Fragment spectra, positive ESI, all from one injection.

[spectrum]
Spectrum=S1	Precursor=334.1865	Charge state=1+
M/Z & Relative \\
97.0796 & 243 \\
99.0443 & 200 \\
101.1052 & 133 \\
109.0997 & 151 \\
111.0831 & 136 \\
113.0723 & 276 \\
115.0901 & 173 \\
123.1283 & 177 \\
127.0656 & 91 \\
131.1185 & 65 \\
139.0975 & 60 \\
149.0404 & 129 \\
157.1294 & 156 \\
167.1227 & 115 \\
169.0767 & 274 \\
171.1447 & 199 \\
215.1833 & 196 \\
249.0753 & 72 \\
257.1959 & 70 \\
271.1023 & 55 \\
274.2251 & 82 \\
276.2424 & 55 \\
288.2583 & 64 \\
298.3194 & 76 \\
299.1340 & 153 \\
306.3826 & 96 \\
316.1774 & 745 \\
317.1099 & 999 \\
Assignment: Neutral losses: H2O to 316.1774. Low-mass fragments fit 169.0767 C11H9N2+, 139.0975 C6H11N4+, 131.1185 C6H15N2O+, 99.0443 C5H7O2+. It comes off at 13.3 min.

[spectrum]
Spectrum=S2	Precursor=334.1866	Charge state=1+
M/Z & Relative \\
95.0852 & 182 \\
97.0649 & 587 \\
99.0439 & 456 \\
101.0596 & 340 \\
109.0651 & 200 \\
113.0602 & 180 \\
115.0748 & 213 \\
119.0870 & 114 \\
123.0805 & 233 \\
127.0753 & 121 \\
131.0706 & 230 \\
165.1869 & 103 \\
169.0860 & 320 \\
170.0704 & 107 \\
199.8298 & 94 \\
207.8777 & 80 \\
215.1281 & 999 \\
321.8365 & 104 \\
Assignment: Tentative composition C15H28NO7+. This spectrum alone may not be enough to confirm it. Estimated probability 0.77. It comes off at 13.2 min.
Peaks:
  95.0852 = C7H11+
  97.0649 = C6H9O+
  99.0439 = C5H7O2+
  101.0596 = C5H9O2+
  109.0651 = C7H9O+
  113.0602 = C6H9O2+
  115.0748 = C6H11O2+
  123.0805 = C8H11O+
  127.0753 = C7H11O2+
  131.0706 = C6H11O3+
  169.0860 = C9H13O3+
  215.1281 = C11H19O4+

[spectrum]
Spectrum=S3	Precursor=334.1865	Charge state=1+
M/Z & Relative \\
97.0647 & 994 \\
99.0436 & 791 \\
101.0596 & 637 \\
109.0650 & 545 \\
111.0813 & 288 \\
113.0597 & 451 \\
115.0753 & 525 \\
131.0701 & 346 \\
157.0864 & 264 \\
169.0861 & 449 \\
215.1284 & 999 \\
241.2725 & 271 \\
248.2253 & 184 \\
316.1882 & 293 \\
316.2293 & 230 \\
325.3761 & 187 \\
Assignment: Tentative composition C15H28NO7+. This spectrum alone may not be enough to confirm it. Estimated probability 0.80. It comes off at 13.3 min.
Peaks:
  97.0647 = C6H9O+
  99.0436 = C5H7O2+
  101.0596 = C5H9O2+
  109.0650 = C7H9O+
  111.0813 = C7H11O+
  113.0597 = C6H9O2+
  115.0753 = C6H11O2+
  131.0701 = C6H11O3+
  157.0864 = C8H13O3+
  169.0861 = C9H13O3+
  215.1284 = C11H19O4+

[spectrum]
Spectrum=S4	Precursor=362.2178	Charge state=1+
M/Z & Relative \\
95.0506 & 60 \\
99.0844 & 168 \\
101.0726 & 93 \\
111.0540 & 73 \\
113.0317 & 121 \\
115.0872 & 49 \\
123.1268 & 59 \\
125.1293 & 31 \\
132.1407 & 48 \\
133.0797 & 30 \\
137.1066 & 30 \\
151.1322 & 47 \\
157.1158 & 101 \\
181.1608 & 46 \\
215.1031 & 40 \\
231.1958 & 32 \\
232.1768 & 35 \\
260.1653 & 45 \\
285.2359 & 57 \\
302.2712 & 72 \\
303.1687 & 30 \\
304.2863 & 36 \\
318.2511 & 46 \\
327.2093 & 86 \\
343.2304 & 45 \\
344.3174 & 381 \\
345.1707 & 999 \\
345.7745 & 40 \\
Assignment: The ion is C17H32NO7+. A better scan would help confirm this. It comes off at 13.4 min.

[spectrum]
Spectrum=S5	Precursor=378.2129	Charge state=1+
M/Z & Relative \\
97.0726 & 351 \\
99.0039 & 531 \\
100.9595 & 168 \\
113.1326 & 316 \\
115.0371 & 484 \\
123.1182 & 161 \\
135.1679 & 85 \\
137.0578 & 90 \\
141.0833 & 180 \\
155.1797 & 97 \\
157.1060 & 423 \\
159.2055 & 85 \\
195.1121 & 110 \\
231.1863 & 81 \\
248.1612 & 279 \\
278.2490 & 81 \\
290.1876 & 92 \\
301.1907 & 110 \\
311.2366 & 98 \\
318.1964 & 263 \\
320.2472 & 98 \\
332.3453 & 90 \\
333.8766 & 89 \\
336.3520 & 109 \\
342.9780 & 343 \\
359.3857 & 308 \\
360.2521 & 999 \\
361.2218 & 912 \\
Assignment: Tentative composition C17H32NO8+. A better scan would help confirm this. It comes off at 13.3 min.

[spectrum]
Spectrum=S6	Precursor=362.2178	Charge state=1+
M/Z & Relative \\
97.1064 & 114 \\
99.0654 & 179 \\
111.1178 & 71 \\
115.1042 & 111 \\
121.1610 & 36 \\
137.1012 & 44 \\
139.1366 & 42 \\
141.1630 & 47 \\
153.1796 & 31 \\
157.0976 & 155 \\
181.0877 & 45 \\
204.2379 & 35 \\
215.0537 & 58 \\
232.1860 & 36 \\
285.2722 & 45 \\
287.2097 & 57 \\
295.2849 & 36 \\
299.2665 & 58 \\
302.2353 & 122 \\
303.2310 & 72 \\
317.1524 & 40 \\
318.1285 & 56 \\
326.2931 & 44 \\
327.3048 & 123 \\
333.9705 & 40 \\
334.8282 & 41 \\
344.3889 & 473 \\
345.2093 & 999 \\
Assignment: The ion is C17H32NO7+. A better scan would help confirm this. It comes off at 13.2 min.

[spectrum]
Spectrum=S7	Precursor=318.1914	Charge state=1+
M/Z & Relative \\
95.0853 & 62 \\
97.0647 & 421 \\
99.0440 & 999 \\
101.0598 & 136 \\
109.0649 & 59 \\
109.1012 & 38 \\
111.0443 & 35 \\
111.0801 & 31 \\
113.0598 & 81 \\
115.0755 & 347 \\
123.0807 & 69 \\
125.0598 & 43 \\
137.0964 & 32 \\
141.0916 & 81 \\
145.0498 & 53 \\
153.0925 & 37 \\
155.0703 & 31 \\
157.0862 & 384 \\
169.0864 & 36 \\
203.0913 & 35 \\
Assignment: Likely formula C15H24O6 ([M+NH4]+, ion C15H28NO6+). Estimated probability 0.87. It comes off at 13.2 min.
Peaks:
  95.0853 = C7H11+
  97.0647 = C6H9O+
  99.0440 = C5H7O2+
  101.0598 = C5H9O2+
  109.0649 = C7H9O+
  113.0598 = C6H9O2+
  115.0755 = C6H11O2+
  123.0807 = C8H11O+
  125.0598 = C7H9O2+
  141.0916 = C8H13O2+
  145.0498 = C6H9O4+
  157.0862 = C8H13O3+
Candidates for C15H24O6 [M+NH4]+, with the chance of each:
  CC=COC1C(C2COC(C)(C)O2)OC2OC(C)(C)OC21, p=0.11
  other, p=0.89

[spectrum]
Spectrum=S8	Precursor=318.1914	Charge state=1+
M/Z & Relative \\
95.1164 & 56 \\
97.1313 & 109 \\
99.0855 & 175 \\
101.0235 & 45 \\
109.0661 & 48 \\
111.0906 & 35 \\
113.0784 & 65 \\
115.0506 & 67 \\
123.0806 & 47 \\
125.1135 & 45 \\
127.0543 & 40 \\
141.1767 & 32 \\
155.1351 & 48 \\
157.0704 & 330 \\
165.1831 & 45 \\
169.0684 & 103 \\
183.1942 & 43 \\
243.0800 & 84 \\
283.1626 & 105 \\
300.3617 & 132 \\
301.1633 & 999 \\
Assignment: Tentative composition C15H28NO6+. A better scan would help confirm this. It comes off at 13.2 min.

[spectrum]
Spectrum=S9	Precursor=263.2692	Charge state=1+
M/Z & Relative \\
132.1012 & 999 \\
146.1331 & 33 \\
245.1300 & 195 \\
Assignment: Tentative composition C14H35N2O2+. A better scan would help confirm this. Estimated probability 0.73. It comes off at 13.3 min.
Peaks:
  132.1012 = C6H14NO2+

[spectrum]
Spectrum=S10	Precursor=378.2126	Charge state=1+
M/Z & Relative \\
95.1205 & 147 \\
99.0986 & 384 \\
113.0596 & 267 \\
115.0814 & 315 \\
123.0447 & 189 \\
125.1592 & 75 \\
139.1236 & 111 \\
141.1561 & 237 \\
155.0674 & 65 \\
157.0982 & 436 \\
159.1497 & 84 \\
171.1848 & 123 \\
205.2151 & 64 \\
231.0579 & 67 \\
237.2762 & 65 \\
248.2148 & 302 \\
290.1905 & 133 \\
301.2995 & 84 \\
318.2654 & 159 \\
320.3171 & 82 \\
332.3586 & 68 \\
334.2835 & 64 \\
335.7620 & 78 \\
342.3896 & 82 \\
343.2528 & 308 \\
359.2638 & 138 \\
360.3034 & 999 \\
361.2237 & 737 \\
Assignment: Low-mass fragments fit 159.1497 C8H19N2O+, 139.1236 C8H15N2+, 123.0447 C7H7O2+, 113.0596 C6H9O2+. It comes off at 13.0 min.

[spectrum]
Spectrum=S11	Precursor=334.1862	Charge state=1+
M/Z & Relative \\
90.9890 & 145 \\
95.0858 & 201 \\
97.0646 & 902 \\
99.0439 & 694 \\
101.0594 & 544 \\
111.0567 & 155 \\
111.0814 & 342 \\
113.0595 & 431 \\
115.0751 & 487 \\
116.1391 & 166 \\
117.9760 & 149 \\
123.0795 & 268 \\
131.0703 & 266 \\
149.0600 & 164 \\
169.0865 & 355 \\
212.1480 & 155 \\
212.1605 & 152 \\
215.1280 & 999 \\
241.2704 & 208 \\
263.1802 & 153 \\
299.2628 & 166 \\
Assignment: Tentative composition C15H28NO7+. This spectrum alone may not be enough to confirm it. Estimated probability 0.81. It comes off at 13.0 min.
Peaks:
  95.0858 = C7H11+
  97.0646 = C6H9O+
  99.0439 = C5H7O2+
  101.0594 = C5H9O2+
  111.0814 = C7H11O+
  113.0595 = C6H9O2+
  115.0751 = C6H11O2+
  131.0703 = C6H11O3+
  149.0600 = C9H9O2+
  169.0865 = C9H13O3+
  215.1280 = C11H19O4+

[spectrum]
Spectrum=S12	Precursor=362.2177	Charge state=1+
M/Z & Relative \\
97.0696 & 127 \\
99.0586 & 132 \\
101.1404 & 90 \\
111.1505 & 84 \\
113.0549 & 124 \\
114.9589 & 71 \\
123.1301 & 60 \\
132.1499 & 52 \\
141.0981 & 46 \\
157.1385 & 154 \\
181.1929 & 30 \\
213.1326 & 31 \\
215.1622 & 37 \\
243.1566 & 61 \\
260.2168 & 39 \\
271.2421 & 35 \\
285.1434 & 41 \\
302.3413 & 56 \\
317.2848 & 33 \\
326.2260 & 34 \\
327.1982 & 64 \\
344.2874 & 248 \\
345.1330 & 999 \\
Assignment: The ion is C17H32NO7+. A better scan would help confirm this. It comes off at 13.1 min.

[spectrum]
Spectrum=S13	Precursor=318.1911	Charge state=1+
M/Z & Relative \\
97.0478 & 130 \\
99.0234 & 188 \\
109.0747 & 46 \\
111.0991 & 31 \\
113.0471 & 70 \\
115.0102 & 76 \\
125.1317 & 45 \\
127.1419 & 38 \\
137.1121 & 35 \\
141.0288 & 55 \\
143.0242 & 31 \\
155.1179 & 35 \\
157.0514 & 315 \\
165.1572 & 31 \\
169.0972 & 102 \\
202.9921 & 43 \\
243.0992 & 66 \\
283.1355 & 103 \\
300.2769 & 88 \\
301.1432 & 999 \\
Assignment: The ion is C15H28NO6+. A better scan would help confirm this. Some main peaks are unassigned, so the spectrum may be mixed. It comes off at 13.4 min.

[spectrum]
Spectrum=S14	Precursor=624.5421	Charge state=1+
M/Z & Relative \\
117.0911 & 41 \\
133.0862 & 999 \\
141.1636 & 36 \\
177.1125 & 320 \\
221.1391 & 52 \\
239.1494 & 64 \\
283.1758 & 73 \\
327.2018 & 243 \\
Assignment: Tentative composition C34H74NO8+. Estimated probability 0.52. It comes off at 12.8 min.
Peaks:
  117.0911 = C6H13O2+
  239.1494 = C10H23O6+
  283.1758 = C12H27O7+
  327.2018 = C14H31O8+
Candidates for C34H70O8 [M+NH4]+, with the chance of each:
  CCCCCCCCCCOCCOCCOCCOCCOCCOCCOCCOCCCCCCCCCC, p=0.29
  other, p=0.71

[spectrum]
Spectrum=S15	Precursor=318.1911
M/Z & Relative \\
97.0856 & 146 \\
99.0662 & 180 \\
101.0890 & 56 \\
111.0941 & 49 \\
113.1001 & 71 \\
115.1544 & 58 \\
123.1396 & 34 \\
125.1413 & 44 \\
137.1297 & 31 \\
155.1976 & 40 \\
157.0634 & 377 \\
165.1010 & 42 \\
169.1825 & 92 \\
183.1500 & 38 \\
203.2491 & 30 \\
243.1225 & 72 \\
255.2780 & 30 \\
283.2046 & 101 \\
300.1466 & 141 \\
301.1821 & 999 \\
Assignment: The ion is C15H28NO6+. A better scan would help confirm this. It comes off at 13.1 min.

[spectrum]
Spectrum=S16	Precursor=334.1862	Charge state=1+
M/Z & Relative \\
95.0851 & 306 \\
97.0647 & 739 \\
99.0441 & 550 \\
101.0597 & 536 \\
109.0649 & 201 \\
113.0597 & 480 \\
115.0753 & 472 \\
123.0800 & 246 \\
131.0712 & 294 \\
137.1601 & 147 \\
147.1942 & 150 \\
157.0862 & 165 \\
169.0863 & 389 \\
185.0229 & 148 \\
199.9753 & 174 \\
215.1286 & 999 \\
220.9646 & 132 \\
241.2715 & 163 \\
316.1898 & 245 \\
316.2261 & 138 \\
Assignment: Tentative composition C15H28NO7+. This spectrum alone may not be enough to confirm it. Estimated probability 0.81. It comes off at 12.9 min.
Peaks:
  95.0851 = C7H11+
  97.0647 = C6H9O+
  99.0441 = C5H7O2+
  101.0597 = C5H9O2+
  109.0649 = C7H9O+
  113.0597 = C6H9O2+
  115.0753 = C6H11O2+
  123.0800 = C8H11O+
  131.0712 = C6H11O3+
  157.0862 = C8H13O3+
  169.0863 = C9H13O3+
  215.1286 = C11H19O4+

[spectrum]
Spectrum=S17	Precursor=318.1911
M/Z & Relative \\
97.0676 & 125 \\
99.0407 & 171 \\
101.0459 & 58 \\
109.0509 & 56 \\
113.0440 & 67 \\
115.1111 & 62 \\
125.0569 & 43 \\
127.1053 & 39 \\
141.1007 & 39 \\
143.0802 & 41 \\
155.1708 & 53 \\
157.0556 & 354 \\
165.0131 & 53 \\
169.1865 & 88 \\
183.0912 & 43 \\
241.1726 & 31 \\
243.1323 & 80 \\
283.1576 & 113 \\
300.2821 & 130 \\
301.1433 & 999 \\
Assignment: The ion is C15H28NO6+. A better scan would help confirm this. Some main peaks are unassigned, so the spectrum may be mixed. It comes off at 12.9 min.

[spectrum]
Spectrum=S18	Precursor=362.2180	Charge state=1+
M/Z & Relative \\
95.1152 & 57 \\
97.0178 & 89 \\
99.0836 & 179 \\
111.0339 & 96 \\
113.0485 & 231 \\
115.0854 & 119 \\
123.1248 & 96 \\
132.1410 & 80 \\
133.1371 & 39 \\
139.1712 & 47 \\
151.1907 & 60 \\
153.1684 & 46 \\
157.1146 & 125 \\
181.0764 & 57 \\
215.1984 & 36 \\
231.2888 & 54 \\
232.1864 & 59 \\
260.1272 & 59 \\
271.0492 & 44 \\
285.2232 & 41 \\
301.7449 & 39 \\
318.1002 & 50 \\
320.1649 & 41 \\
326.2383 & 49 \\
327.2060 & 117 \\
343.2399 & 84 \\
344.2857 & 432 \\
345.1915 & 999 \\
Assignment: The ion is C17H32NO7+. A better scan would help confirm this. It comes off at 12.7 min.

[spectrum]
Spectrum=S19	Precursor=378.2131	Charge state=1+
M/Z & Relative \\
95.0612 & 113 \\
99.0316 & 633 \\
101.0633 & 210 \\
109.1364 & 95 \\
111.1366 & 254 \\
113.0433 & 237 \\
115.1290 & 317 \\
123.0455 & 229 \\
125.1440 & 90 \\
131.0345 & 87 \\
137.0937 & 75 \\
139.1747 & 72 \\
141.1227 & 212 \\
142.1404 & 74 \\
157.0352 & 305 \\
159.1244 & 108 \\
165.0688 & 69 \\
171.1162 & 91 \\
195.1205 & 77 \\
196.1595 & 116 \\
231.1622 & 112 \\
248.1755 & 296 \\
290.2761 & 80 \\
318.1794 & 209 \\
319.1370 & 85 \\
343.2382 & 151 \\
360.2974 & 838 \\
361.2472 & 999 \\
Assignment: Tentative composition C17H32NO8+. A better scan would help confirm this. It comes off at 13.4 min.

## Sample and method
Species: Homo sapiens
MS platform: LTQ Velos ETD
This injection: clinical group: reference population, no known metabolic disease; material: blood plasma; method: LC-MS/MS lipidomics positive mode
Data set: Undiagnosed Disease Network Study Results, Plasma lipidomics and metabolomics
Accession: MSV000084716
